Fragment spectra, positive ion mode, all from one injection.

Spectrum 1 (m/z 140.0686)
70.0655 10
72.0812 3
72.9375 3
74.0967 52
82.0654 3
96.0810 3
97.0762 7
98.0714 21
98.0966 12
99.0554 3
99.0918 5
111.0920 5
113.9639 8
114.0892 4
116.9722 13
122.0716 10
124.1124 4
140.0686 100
Fragments with one fitting formula: 99.0554 C4H7N2O+, 98.0714 C4H8N3+, 72.0812 C4H10N+, 70.0655 C4H8N+. Possible markers: 70.0655 (proline immonium). No confident formula. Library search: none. RT = 418 s

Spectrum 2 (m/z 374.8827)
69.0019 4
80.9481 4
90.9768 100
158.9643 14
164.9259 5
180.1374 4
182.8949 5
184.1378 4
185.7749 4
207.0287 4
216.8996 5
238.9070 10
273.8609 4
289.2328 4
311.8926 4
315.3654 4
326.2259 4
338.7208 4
Reads as inorganic or metal-containing ion. Confidence 0.80. RT = 425 s

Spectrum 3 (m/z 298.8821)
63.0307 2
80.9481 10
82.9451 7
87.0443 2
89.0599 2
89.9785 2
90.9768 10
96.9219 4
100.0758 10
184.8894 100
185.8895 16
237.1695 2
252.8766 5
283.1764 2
Reads as inorganic or metal-containing ion. Confidence 0.80. RT = 414 s

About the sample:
Sample origin: Homo sapiens
Acquired on: Q Exactive
Material: serum
Title: U19 T1000 Serum Untargeted Metabolomics
